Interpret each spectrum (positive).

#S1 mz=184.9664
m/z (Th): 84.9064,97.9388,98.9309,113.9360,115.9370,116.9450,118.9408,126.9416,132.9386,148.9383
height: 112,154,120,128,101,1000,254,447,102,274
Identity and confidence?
Reads as inorganic or metal-containing ion. Estimated probability 0.80. Eluted at 9.7 min.

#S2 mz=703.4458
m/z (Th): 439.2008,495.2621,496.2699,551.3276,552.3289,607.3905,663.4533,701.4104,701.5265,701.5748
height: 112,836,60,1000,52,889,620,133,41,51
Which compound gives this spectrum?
Best ion formula, uncertain: C42H65NaO5P+. Estimated probability 0.87. Eluted at 8.1 min.
Peaks: 439.2008 = C24H33NaO4P+; 495.2621 = C28H41NaO4P+

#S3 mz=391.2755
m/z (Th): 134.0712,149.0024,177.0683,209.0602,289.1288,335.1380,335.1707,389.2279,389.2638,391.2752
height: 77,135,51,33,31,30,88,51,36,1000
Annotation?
Low-mass fragments fit 134.0712 C7H8N3+. Eluted at 8.8 min.

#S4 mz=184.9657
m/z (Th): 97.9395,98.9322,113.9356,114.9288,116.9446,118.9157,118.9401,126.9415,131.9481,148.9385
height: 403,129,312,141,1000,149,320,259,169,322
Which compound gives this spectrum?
Reads as inorganic or metal-containing ion. Estimated probability 0.80. Eluted at 9.9 min.

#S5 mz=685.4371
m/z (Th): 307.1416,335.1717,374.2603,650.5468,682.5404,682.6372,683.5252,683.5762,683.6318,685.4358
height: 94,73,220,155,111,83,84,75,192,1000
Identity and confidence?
Ion formula C42H63NaO4P+; adduct and structure open. Another ion of the same compound would help confirm this. Eluted at 8.6 min.

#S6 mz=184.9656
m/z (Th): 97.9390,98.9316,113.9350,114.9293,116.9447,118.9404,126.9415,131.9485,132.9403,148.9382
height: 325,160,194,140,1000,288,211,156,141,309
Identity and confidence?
Reads as inorganic or metal-containing ion. Estimated probability 0.80. Eluted at 9.9 min.

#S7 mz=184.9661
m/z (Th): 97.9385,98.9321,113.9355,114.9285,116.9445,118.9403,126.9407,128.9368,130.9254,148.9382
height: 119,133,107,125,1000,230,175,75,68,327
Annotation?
Reads as inorganic or metal-containing ion. Estimated probability 0.80. Eluted at 9.7 min.

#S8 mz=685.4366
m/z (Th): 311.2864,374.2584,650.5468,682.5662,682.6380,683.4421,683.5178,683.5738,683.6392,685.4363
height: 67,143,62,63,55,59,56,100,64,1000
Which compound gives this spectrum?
Ion formula C42H63NaO4P+; adduct and structure open. Another ion of the same compound would help confirm this. Eluted at 8.5 min.

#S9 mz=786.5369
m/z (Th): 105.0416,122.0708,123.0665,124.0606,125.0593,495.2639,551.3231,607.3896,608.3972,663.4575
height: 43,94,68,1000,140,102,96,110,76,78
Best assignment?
Low-mass fragments fit 123.0665 C5H7N4+, 122.0708 C6H8N3+. Eluted at 8.1 min.

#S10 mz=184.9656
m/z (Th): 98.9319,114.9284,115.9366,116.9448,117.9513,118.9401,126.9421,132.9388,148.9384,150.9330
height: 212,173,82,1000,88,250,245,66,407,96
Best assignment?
Reads as inorganic or metal-containing ion. Estimated probability 0.80. Eluted at 9.7 min.

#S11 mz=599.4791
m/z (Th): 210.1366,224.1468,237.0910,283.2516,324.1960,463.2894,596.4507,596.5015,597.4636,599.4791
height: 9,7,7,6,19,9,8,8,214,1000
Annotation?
Formula candidates: C37H63N2O4+, score 0.28. Eluted at 8.2 min.

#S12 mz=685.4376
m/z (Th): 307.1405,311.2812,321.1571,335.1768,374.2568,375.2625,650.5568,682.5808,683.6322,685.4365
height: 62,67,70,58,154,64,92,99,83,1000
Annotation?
Ion formula C42H63NaO4P+; adduct and structure open. Another ion of the same compound would help confirm this. Eluted at 8.6 min.

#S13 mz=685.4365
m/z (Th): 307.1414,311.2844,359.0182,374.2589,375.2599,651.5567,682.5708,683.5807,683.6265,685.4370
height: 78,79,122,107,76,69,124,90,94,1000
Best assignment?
Ion formula C42H63NaO4P+; adduct and structure open. Another ion of the same compound would help confirm this. Eluted at 8.5 min.

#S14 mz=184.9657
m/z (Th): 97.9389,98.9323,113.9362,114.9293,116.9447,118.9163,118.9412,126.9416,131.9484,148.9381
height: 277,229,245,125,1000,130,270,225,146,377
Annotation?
Reads as inorganic or metal-containing ion. Estimated probability 0.80. Eluted at 9.9 min.

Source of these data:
Organism or sample type: Lyngbya sp.
Acquired on: impact HD
Extract: dichloromethane-methanol (2:1)
Setting: Papua New Guinea
Material: cyanobacterial biomass
Latitude and longitude as deposited: 10.26 S, 150.77 E
Shrimp association: shrimp
Title: Moorena bouillonii extracts
